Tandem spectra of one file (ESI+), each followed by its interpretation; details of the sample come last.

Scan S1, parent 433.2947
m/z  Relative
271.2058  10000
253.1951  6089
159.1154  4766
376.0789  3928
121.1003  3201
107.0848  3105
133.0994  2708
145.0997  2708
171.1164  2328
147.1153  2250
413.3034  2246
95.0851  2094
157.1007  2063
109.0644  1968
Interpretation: Ion C26H41O5+, likely [M+H]+ of C26H40O5; structure open. Observed at 4.1 min.
Fragment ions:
- 271.2058 C19H27O+
- 253.1951 C19H25+
- 171.1164 C13H15+
- 159.1154 C12H15+
- 157.1007 C12H13+
- 145.0997 C11H13+
- 121.1003 C9H13+
- 109.0644 C7H9O+
- 107.0848 C8H11+
- 95.0851 C7H11+

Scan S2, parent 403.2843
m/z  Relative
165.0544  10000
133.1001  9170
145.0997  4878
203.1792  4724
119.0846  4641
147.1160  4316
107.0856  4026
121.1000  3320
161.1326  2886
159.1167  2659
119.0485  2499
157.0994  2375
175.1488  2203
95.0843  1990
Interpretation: Ion C25H39O4+, likely [M+H]+ of C25H38O4; structure open. Observed at 4.2 min.
Fragment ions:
- 203.1792 C15H23+
- 165.0544 C9H9O3+
- 161.1326 C12H17+
- 159.1167 C12H15+
- 147.1160 C11H15+
- 145.0997 C11H13+
- 133.1001 C10H13+
- 121.1000 C9H13+
- 119.0846 C9H11+
- 119.0485 C8H7O+
- 107.0856 C8H11+
- 95.0843 C7H11+

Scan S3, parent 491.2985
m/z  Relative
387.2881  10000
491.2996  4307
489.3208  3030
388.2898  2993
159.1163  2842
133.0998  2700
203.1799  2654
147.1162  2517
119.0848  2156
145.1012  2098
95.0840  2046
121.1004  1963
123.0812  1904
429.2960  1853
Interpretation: Tentative composition C26H44NaO7+. A better scan would help confirm this. Observed at 4.2 min.
Fragment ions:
- 491.2996 precursor
- 429.2960 C25H42NaO4+ (CH2O3 lost)
- 387.2881 C25H39O3+
- 159.1163 C12H15+
- 147.1162 C11H15+
- 145.1012 C11H13+
- 133.0998 C10H13+
- 121.1004 C9H13+
- 119.0848 C9H11+

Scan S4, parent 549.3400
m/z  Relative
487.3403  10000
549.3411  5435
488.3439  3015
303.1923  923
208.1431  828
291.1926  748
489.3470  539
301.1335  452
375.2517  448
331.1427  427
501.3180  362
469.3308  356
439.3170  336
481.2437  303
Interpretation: Tentative composition C29H50NaO8+. Observed at 4.3 min.

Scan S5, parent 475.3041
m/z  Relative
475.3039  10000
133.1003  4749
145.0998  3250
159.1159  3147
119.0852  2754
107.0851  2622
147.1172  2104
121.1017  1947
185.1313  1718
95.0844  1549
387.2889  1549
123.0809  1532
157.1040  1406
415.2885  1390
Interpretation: Tentative composition C28H43O6+. Observed at 4.4 min.
Possible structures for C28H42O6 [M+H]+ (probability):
- Ambruticin, CCC1OC(C(C)=CC(C)C=CC2C(C)C2C=CC2OC(CC(=O)O)CC(O)C2O)CC=C1C (25%)
- not listed (75%)
Fragment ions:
- 475.3039 precursor
- 387.2889 C25H39O3+ (C3H4O3 lost)
- 185.1313 C14H17+
- 159.1159 C12H15+
- 147.1172 C11H15+
- 145.0998 C11H13+
- 133.1003 C10H13+
- 121.1017 C9H13+
- 119.0852 C9H11+
- 107.0851 C8H11+
- 95.0844 C7H11+

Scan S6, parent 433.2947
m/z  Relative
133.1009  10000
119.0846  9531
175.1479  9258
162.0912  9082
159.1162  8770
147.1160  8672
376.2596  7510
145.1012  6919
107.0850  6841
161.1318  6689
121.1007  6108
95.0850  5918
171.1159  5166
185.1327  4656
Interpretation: Tentative composition C26H41O5+. Observed at 4.4 min.
Fragment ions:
- 376.2596 C23H36O4+•
- 185.1327 C14H17+
- 175.1479 C13H19+
- 171.1159 C13H15+
- 161.1318 C12H17+
- 159.1162 C12H15+
- 147.1160 C11H15+
- 145.1012 C11H13+
- 133.1009 C10H13+
- 121.1007 C9H13+
- 119.0846 C9H11+
- 107.0850 C8H11+
- 95.0850 C7H11+

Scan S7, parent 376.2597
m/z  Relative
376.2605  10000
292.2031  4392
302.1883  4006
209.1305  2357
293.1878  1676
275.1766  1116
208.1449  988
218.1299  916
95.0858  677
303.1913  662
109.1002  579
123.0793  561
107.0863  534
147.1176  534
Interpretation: Low-mass fragments fit 109.1002 C8H13+, 95.0858 C7H11+. Observed at 4.5 min.

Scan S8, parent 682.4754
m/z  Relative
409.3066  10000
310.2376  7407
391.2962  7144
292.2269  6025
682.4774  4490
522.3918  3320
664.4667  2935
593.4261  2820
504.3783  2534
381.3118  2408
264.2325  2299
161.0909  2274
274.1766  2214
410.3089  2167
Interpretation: Ion C35H64N5O8+, likely [M+H]+ of C35H63N5O8; structure open. Observed at 4.6 min.
Fragment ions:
- 682.4774 precursor
- 593.4261 C32H57N4O6+ (C3H7NO2 lost)
- 504.3783 C29H50N3O4+
- 381.3118 C25H39N3+•
- 310.2376 C18H32NO3+
- 292.2269 C18H30NO2+
- 161.0909 C6H13N2O3+

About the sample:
Species: Acrophialophora levis
Acquired on: impact HD
Study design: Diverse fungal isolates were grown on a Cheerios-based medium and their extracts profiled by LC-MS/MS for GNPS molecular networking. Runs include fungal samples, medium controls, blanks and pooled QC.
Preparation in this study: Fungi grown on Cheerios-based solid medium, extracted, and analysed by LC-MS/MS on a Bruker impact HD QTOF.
Medium: Cheerios-based medium
Material: fungal culture extract
Project: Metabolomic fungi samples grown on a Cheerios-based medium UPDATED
